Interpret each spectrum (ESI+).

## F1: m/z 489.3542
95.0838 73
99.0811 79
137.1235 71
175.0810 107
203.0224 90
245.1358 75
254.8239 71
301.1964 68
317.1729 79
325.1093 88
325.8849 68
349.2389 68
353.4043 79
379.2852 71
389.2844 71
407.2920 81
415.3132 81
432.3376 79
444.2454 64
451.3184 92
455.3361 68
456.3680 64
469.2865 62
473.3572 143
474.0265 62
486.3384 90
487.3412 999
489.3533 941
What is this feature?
Ion formula C30H49O5+; adduct and structure open. This scan alone may not settle the call. RT 302 s.

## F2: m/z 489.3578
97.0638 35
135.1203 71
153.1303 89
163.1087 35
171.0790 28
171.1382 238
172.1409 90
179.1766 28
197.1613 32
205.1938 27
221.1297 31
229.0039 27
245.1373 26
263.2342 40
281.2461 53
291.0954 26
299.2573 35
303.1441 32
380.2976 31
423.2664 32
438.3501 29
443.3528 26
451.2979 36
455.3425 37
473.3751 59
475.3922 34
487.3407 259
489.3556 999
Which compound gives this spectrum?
Ion formula probably C28H50NaO5+. This ion alone may not settle the call. RT 305 s.

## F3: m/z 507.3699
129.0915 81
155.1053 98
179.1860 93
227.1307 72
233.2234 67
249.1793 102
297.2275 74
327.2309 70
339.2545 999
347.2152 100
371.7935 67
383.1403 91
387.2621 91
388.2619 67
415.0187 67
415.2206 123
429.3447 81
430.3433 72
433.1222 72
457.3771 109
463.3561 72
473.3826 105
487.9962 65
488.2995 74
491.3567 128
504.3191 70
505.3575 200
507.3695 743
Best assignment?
Ion formula probably C28H52NaO6+. This scan alone may not settle the call. Estimated probability 0.69. RT 302 s.
Fragment ions: 129.0915 C7H13O2+; 227.1307 C12H19O4+; 507.3695 C28H52NaO6+ (precursor)

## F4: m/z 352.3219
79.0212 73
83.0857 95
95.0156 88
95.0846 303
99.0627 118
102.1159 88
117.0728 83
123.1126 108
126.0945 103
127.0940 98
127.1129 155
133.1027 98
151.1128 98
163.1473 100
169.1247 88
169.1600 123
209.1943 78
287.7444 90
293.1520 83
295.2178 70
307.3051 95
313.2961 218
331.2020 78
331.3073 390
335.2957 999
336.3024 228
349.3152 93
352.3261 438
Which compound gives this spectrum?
Ion formula probably C22H42NO2+. Estimated probability 0.55. RT 303 s.
Fragment ions: 83.0857 C6H11+; 95.0846 C7H11+; 127.1129 C8H15O+; 133.1027 C10H13+; 151.1128 C10H15O+; 163.1473 C12H19+; 169.1600 C11H21O+; 335.2957 C22H39O2+ loss of NH3

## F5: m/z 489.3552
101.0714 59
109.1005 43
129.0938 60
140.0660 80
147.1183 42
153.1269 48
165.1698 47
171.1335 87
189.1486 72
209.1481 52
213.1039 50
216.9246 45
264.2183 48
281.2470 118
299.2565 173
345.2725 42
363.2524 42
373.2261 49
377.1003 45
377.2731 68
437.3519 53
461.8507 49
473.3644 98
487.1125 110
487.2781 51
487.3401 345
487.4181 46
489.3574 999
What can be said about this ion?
Ion formula C30H49O5+; adduct and structure open. This scan alone may not settle the call. RT 304 s.

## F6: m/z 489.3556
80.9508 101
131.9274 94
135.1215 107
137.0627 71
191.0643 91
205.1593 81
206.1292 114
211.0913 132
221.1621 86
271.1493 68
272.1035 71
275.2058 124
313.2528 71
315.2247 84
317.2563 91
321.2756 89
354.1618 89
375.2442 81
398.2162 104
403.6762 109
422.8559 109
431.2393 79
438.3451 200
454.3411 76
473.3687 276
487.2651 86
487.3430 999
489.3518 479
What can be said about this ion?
Ion formula C30H49O5+; adduct and structure open. This scan alone may not settle the call. RT 296 s.

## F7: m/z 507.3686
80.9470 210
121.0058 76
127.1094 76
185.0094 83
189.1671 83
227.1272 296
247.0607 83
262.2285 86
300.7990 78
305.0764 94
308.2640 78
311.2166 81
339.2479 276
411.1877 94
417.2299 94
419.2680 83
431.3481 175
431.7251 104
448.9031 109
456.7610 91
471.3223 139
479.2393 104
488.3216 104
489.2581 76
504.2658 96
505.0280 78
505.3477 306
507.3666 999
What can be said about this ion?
Ion formula probably C28H52NaO6+. This scan alone may not settle the call. RT 298 s.

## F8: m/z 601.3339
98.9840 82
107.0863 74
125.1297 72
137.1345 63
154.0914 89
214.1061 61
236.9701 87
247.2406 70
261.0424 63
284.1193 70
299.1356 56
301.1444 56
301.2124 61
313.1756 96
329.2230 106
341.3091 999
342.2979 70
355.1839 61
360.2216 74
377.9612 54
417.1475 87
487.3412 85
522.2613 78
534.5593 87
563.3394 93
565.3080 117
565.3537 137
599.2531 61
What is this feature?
A weak lead: LPI 18:0, C27H53O12P, [M+H]+. Estimated probability 0.68. RT 285 s.
Fragment ions: 98.9840 H4O4P+; 107.0863 C8H11+; 137.1345 C10H17+; 247.2406 C18H31+; 261.0424 C13H9O6+; 299.1356 C11H23O9+; 341.3091 C21H41O3+; 487.3412 C23H52O8P+; 565.3080 C27H50O10P+ loss of 2 H2O

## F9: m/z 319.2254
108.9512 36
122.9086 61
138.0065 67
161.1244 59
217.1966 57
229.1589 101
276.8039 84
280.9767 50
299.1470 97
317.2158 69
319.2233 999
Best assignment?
Ion formula probably C20H31O3+. This scan alone may not settle the call. RT 278 s.

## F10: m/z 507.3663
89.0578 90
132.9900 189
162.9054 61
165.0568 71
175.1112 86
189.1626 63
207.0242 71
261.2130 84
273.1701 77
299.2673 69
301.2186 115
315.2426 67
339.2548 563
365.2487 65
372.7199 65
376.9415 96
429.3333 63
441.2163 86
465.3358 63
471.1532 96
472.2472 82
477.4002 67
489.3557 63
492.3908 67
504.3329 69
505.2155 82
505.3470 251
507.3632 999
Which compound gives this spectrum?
Ion formula probably C28H52NaO6+. This scan alone may not settle the call. RT 301 s.

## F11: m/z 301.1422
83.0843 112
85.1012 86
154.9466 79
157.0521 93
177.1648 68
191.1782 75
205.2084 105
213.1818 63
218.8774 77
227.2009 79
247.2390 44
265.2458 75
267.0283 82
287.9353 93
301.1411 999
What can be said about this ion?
Ion formula probably C16H22NaO4+. This scan alone may not settle the call. RT 280 s.

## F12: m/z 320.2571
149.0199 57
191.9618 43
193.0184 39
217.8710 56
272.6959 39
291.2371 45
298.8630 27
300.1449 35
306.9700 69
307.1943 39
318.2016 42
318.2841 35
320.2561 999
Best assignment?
Ion formula probably C20H34NO2+. This scan alone may not settle the call. RT 276 s.

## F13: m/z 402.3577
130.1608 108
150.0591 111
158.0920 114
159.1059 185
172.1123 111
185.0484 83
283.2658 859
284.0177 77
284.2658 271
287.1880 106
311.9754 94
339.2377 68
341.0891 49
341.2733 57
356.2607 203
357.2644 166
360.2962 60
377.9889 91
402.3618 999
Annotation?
Ion formula C23H48NO4+; adduct and structure open. This scan alone may not settle the call. RT 273 s.

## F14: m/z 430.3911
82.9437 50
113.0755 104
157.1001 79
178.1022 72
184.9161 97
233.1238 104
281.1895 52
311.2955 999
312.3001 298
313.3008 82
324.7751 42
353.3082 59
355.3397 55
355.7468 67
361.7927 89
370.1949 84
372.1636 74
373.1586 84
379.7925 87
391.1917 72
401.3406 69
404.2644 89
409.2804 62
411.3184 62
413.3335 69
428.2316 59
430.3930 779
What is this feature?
Ion formula probably C25H52NO4+. This scan alone may not settle the call. Estimated probability 0.78. RT 296 s.
Fragment ions: 157.1001 C12H13+; 311.2955 C20H39O2+; 353.3082 C22H41O3+ loss of C3H11NO; 430.3930 C25H52NO4+ (precursor)

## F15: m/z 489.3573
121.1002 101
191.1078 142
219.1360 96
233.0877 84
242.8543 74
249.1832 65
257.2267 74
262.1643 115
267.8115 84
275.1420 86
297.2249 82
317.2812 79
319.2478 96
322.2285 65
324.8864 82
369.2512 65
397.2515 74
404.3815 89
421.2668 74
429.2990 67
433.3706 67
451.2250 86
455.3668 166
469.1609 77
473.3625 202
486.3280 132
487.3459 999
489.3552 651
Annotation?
Ion formula C30H49O5+; adduct and structure open. This scan alone may not settle the call. RT 295 s.

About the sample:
Species: Homo sapiens
Acquired on: maXis
Preparation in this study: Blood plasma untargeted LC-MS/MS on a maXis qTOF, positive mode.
Sample metadata: treatment: probe drugs (omeprazole, dextromethorphan, caffeine, midazolam); material: blood plasma; method: LC-MS/MS positive mode maXis; clinical group: after antibiotics; time: 300 min after dosing
Project: INN - Drug Metabolism Blood
Tags: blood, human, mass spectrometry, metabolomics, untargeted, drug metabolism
